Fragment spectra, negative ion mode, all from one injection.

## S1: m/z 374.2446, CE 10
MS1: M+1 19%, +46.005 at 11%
strong (>30%): 374.245 [C21H32N3O3- precursor]
medium (5-30%): 232.111 [C14H16O3-•]
weak (<5%): 233.113 287.123 289.180 [C18H25O3-] 290.185 [C16H24N3O2-] 290.190 291.709 316.163 358.211 [C20H28N3O3-]
Assignment: [M-H]- of C21H33N3O3; best candidate, uncertain: CC(C)(C)C(=O)Nc1cc(NC(=O)C(C)(C)C)cc(NC(=O)C(C)(C)C)c1. Class: Benzene and substituted derivatives. Retention 7.5 min.
Candidates for C21H33N3O3 [M-H]-, with the chance of each: 0.62 CC(C)(C)C(=O)Nc1cc(NC(=O)C(C)(C)C)cc(NC(=O)C(C)(C)C)c1 | 0.03 CC(C)(C)C(=O)Nc1ccc(NC(=O)C(C)(C)C)c(NC(=O)C(C)(C)C)c1 | 0.35 none of these

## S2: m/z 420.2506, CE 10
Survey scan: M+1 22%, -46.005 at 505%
strong (>30%): 374.245 [C21H32N3O3-]
medium (5-30%): 375.249
weak (<5%): 420.251 [C22H34N3O5- precursor]
Assignment: Ion formula probably C22H34N3O5-. Class: Benzene and substituted derivatives. Retention 7.5 min.

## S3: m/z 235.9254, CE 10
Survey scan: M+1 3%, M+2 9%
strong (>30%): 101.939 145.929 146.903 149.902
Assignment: Likely inorganic or metal-containing ion. This scan alone may not settle the call. Retention 7.6 min.

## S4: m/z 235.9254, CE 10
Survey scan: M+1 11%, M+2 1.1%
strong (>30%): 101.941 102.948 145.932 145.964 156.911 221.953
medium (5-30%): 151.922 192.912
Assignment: Likely inorganic or metal-containing ion. This scan alone may not settle the call. Retention 7.6 min.

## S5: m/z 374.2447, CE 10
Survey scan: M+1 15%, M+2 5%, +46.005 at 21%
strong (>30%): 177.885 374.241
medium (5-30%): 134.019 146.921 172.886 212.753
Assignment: Ion formula probably C21H32N3O3-. This scan alone may not settle the call. Retention 7.6 min.

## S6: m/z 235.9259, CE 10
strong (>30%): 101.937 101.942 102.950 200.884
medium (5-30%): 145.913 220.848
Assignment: Likely inorganic or metal-containing ion. This scan alone may not settle the call. Retention 7.6 min.

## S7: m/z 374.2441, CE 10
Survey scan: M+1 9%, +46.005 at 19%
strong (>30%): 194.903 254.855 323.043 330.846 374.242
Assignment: Ion formula probably C21H32N3O3-. This scan alone may not settle the call. Some main peaks are unassigned, so the spectrum may be mixed. Retention 7.7 min.

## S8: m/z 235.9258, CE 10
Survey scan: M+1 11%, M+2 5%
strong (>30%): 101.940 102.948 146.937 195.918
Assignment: Likely inorganic or metal-containing ion. This scan alone may not settle the call. Retention 7.7 min.

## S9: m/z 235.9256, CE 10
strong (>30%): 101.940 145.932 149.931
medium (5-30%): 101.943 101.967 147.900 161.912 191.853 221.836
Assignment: Likely inorganic or metal-containing ion. This scan alone may not settle the call. Retention 7.7 min.

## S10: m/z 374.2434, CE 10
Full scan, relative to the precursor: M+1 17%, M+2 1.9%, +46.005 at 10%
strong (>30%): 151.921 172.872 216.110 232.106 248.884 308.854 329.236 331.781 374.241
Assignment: Ion formula probably C21H32N3O3-. This scan alone may not settle the call. Some main peaks are unassigned, so the spectrum may be mixed. Retention 7.7 min.

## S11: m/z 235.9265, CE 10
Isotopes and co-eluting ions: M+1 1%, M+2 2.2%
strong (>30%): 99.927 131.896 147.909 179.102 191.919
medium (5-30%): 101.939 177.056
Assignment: Likely inorganic or metal-containing ion. This scan alone may not settle the call. Retention 7.7 min.

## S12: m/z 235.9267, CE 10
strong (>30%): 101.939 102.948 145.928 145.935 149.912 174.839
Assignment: Likely inorganic or metal-containing ion. Retention 7.8 min.

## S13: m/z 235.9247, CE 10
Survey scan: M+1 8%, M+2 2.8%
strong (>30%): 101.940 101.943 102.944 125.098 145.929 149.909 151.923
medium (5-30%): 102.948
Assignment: Likely inorganic or metal-containing ion. This scan alone may not settle the call. Retention 7.8 min.

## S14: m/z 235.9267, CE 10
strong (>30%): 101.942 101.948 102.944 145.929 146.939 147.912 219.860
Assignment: Likely inorganic or metal-containing ion. This scan alone may not settle the call. Retention 7.8 min.

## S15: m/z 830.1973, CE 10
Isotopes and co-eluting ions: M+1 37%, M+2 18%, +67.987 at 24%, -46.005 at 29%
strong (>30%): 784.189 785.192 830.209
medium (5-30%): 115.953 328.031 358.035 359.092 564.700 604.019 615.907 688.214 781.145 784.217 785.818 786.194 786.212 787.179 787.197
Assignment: Losses from the precursor: HNCO to 787.197, CO2 to 786.212. Retention 7.9 min.

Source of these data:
Acquired on: Waters SYNAPT G2-S
